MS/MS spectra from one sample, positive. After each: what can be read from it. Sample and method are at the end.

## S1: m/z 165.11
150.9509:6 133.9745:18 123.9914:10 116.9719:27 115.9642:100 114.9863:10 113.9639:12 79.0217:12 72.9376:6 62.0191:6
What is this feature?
Reads as inorganic or metal-containing ion. Confidence 0.80. RT 50 s.

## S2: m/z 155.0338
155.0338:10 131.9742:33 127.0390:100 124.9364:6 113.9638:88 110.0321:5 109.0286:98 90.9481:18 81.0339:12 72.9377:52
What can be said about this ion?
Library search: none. No formula scored well. Small ions: 127.0390 C6H7O3+, 109.0286 C6H5O2+, 81.0339 C5H5O+. RT 57 s.

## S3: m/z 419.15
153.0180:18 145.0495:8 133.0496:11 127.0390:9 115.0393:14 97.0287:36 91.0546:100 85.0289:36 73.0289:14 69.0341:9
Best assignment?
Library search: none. No formula scored well. Small ions: 133.0496 C5H9O4+, 127.0390 C6H7O3+, 115.0393 C5H7O3+, 97.0287 C5H5O2+, 91.0546 C7H7+, 85.0289 C4H5O2+, 73.0289 C3H5O2+, 69.0341 C4H5O+. Commonly read as 91.0546 (benzyl or tropylium), though other structures fit. RT 89 s.

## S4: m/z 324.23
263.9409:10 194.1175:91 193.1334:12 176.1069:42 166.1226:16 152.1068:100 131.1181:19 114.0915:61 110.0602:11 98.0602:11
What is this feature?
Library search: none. No formula scored well. Small ions: 166.1226 C10H16NO+, 152.1068 C9H14NO+, 131.1181 C6H15N2O+, 114.0915 C6H12NO+, 110.0602 C6H8NO+, 98.0602 C5H8NO+. RT 90 s.

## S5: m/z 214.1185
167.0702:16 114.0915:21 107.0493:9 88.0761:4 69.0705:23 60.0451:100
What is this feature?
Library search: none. No formula scored well. Small ions: 114.0915 C6H12NO+, 107.0493 C7H7O+, 69.0705 C5H9+. RT 96 s.

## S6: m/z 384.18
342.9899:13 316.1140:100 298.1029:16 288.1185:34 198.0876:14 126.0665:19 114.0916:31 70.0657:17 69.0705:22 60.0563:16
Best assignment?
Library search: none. No formula scored well. Small ions: 126.0665 C5H8N3O+, 114.0916 C6H12NO+, 70.0657 C4H8N+, 69.0705 C5H9+. Commonly read as 70.0657 (proline immonium), though other structures fit. RT 96 s.

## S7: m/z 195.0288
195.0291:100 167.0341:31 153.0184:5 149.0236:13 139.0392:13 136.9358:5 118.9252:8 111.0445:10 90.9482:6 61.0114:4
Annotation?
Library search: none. No formula scored well. Small ions: 139.0392 C7H7O3+, 111.0445 C6H7O2+. RT 98 s.

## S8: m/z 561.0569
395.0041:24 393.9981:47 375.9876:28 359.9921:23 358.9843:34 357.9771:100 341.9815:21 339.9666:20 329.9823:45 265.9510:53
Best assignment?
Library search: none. No formula scored well. RT 99 s.

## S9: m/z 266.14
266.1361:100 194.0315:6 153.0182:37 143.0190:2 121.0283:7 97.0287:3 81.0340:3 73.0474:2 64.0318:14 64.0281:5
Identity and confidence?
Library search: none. No formula scored well. Small ions: 97.0287 C5H5O2+, 81.0340 C5H5O+. RT 100 s.

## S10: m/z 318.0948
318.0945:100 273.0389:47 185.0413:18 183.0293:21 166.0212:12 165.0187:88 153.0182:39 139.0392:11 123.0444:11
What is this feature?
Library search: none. No formula scored well. Small ions: 139.0392 C7H7O3+, 123.0444 C7H7O2+. RT 105 s.

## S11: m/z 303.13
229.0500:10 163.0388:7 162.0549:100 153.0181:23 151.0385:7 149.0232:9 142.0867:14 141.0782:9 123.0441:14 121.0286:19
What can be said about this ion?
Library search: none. No formula scored well. Small ions: 142.0867 C7H12NO2+, 123.0441 C7H7O2+. RT 106 s.

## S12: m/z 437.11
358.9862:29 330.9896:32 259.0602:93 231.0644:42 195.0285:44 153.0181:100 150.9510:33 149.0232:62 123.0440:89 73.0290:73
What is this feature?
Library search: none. No formula scored well. Small ions: 123.0440 C7H7O2+, 73.0290 C3H5O2+. RT 107 s.

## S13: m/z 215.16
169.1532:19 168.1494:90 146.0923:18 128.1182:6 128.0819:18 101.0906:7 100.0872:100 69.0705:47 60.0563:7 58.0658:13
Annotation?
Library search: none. No formula scored well. Small ions: 128.1182 C6H14N3+, 128.0819 C5H10N3O+, 100.0872 C4H10N3+, 69.0705 C5H9+. RT 119 s.

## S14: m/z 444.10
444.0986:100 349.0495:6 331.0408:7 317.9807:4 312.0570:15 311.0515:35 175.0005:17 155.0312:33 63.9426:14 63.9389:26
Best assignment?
Best ion formula, uncertain: C20H20NaO10+. What was isolated is the M+1 isotope of that ion. RT 122 s.

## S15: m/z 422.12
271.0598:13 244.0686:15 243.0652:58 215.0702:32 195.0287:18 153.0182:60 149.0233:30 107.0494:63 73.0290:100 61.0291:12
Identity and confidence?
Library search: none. No formula scored well. Small ions: 107.0494 C7H7O+, 73.0290 C3H5O2+. RT 122 s.

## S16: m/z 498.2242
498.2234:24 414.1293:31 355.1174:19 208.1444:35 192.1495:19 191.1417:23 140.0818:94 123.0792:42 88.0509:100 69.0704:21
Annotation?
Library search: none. No formula scored well. Small ions: 140.0818 C6H10N3O+, 69.0704 C5H9+. RT 137 s.

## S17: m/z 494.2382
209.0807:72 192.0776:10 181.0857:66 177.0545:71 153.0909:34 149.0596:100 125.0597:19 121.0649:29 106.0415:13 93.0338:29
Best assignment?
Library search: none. No formula scored well. Small ions: 125.0597 C7H9O2+, 121.0649 C8H9O+, 93.0338 C6H5O+. RT 139 s.

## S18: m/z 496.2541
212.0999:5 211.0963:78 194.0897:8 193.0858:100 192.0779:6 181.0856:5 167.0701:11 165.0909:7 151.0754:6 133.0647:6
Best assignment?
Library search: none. No formula scored well. RT 140 s.

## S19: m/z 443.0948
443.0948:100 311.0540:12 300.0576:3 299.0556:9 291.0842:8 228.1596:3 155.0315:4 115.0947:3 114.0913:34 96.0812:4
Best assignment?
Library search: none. No formula scored well. Small ions: 114.0913 C6H12NO+, 96.0812 C6H10N+. RT 142 s.

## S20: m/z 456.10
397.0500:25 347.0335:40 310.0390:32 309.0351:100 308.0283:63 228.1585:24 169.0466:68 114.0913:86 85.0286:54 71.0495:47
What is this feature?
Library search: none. No formula scored well. Small ions: 114.0913 C6H12NO+, 85.0286 C4H5O2+, 71.0495 C4H7O+. RT 147 s.

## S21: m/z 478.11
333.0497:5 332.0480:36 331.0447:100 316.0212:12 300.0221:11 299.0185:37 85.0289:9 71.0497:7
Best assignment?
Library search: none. No formula scored well. Small ions: 85.0289 C4H5O2+, 71.0497 C4H7O+. RT 150 s.

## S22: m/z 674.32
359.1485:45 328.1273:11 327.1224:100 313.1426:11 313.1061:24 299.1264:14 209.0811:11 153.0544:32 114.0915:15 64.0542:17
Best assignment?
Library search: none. No formula scored well. Small ions: 153.0544 C8H9O3+, 114.0915 C6H12NO+. RT 165 s.

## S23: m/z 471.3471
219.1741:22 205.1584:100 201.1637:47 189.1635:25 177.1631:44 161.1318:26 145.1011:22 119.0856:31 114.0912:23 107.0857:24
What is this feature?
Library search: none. No formula scored well. Small ions: 145.1011 C11H13+, 119.0856 C9H11+, 114.0912 C6H12NO+, 107.0857 C8H11+. RT 173 s.

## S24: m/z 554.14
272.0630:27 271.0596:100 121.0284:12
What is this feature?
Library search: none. No formula scored well. RT 173 s.

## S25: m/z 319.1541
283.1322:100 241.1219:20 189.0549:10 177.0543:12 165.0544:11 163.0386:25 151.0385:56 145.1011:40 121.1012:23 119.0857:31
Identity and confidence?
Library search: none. No formula scored well. Small ions: 145.1011 C11H13+, 119.0857 C9H11+. RT 175 s.

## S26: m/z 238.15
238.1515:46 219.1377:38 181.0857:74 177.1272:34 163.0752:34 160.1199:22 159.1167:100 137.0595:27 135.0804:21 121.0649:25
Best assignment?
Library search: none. No formula scored well. RT 181 s.

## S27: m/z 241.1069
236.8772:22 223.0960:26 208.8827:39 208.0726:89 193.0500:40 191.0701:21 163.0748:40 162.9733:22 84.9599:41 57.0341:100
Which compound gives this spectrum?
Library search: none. No formula scored well. Small ions: 57.0341 C3H5O+. RT 190 s.

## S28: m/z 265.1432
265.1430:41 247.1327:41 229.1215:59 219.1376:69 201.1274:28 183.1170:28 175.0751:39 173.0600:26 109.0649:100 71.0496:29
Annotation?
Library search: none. No formula scored well. Small ions: 109.0649 C7H9O+, 71.0496 C4H7O+. RT 218 s.

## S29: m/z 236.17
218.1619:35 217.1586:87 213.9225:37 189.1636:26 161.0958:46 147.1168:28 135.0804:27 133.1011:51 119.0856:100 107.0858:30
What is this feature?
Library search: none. No formula scored well. RT 222 s.

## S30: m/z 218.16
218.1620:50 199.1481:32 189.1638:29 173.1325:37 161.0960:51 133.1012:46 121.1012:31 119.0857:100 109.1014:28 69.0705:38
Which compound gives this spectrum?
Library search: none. No formula scored well. RT 223 s.

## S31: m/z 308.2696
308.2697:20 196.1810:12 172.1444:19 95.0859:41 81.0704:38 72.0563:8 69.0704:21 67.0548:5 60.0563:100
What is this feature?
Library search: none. No formula scored well. Small ions: 172.1444 C8H18N3O+, 95.0859 C7H11+, 81.0704 C6H9+, 69.0704 C5H9+. RT 223 s.

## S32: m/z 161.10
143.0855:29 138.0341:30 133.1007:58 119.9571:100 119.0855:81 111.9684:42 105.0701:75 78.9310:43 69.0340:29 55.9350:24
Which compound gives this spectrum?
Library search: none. No formula scored well. RT 225 s.

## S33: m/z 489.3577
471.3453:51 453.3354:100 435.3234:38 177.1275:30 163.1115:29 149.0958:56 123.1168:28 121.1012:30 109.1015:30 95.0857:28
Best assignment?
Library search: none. No formula scored well. Small ions: 123.1168 C9H15+, 109.1015 C8H13+, 95.0857 C7H11+. RT 231 s.

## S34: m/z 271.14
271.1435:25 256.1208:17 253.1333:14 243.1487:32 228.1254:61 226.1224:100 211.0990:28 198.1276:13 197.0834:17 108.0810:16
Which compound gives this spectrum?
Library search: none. No formula scored well. Small ions: 108.0810 C7H10N+. RT 232 s.

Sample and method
Organism or sample type: Euphorbiaceae
MS platform: Q-Exactive Plus
Preparation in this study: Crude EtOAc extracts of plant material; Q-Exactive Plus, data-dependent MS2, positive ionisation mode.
Setting: New Caledonia
Method: Q-Exactive Plus, ddMS2, positive mode
Extract: ethyl acetate
Material: plant crude extract
Project: New Caledonian Euphorbiaceae part1
